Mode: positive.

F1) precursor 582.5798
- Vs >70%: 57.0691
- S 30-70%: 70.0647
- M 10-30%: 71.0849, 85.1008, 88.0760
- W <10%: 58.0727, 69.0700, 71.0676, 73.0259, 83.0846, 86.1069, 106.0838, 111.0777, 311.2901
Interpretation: Tentative formulas, best first: C37H76NO3+ 0.75. Top candidate: [M+H]+ of C37H75NO3. Under C37H76NO3+: fragment formulas: 88.0760 C4H10NO+, 85.1008 C6H13+, 83.0846 C6H11+, 71.0849 C5H11+, 70.0647 C4H8N+, 69.0700 C5H9+, 57.0691 C4H9+. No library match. tR 3.4 min.

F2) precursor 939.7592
- Vs >70%: 69.0694 [C5H9+], 81.0688, 95.0852 [C7H11+], 97.0998 [C7H13+]
- S 30-70%: 55.0537 [C4H7+], 67.0540 [C5H7+], 83.0846 [C6H11+], 85.0619, 109.1000, 123.1145, 135.1138, 149.1343, 321.2348, 657.4984 [C39H70NaO6+]
Interpretation: Ion C57H104NaO8+, likely [M+Na]+ of C57H104O8; structure open. Confidence 0.78. tR 3.4 min.

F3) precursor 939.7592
- Vs >70%: 95.0852 [C7H11+]
- S 30-70%: 67.0524, 69.0689 [C5H9+], 81.0679, 83.0846 [C6H11+], 97.0997 [C7H13+], 109.0985, 135.1174 [C10H15+]
- M 10-30%: 55.0517, 93.0702 [C7H9+], 107.0824, 119.0818, 133.1001 [C10H13+], 321.2349
Interpretation: Ion C57H104NaO8+, likely [M+Na]+ of C57H104O8; structure open. Confidence 0.79. tR 3.4 min.

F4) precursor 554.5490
- Vs >70%: 57.0696 [C4H9+]
- S 30-70%: 70.0644, 88.0743
- M 10-30%: 71.0860 [C5H11+]
- W <10%: 55.0526 [C4H7+], 56.0551, 58.0701, 69.0720, 71.0670, 73.0288, 81.0698, 89.0770, 102.0913, 106.0831
Interpretation: Tentative composition C35H72NO3+. Confidence 0.88. tR 3.3 min.

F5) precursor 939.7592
- Vs >70%: 55.0531 [C4H7+], 69.0693 [C5H9+], 83.0856 [C6H11+]
- S 30-70%: 57.0687 [C4H9+], 81.0698 [C6H9+], 95.0842, 97.1002 [C7H13+], 121.0993
- M 10-30%: 67.0535 [C5H7+], 79.0536 [C6H7+], 107.0860 [C8H11+], 123.1177 [C9H15+], 321.2373 [C18H34NaO3+], 642.5000
Interpretation: Ion C57H104NaO8+, likely [M+Na]+ of C57H104O8; structure open. Confidence 0.80. tR 3.4 min.

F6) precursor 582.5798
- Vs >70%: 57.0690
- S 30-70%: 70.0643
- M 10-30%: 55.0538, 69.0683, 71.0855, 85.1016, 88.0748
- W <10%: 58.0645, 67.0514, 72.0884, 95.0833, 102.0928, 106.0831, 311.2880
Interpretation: Tentative formulas, best first: C37H76NO3+ 0.79. Top candidate: [M+H]+ of C37H75NO3. Under C37H76NO3+: assigned ions: 88.0748 C4H10NO+, 85.1016 C6H13+, 71.0855 C5H11+, 70.0643 C4H8N+, 69.0683 C5H9+, 58.0645 C3H8N+, 57.0690 C4H9+, 55.0538 C4H7+. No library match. tR 3.3 min.

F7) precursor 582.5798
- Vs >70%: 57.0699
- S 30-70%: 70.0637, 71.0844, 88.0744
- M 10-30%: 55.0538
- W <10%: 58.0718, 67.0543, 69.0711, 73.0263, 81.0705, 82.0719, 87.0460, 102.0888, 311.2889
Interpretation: Tentative formulas, best first: C37H76NO3+ 0.81. Top candidate: [M+H]+ of C37H75NO3. Under C37H76NO3+: main product ions: 88.0744 C4H10NO+, 81.0705 C6H9+, 71.0844 C5H11+, 70.0637 C4H8N+, 69.0711 C5H9+, 67.0543 C5H7+, 57.0699 C4H9+, 55.0538 C4H7+. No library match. tR 3.3 min.

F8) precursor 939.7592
- Vs >70%: 55.0532 [C4H7+], 81.0685, 95.0842
- S 30-70%: 57.0691 [C4H9+], 69.0700 [C5H9+], 71.0861 [C5H11+], 83.0852 [C6H11+], 109.1012 [C8H13+], 321.2338
- M 10-30%: 71.0466, 85.0637 [C5H9O+], 91.0522, 97.1000 [C7H13+], 657.5016
Interpretation: Ion C57H104NaO8+, likely [M+Na]+ of C57H104O8; structure open. A better scan would help confirm this. Confidence 0.76. tR 3.4 min.

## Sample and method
Sample origin: Antarctic bacteria
MS platform: Agilent QTOF
Study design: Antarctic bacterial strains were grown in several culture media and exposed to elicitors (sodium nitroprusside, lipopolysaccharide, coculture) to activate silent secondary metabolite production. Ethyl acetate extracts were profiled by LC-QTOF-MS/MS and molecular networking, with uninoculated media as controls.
Medium: ES
Study: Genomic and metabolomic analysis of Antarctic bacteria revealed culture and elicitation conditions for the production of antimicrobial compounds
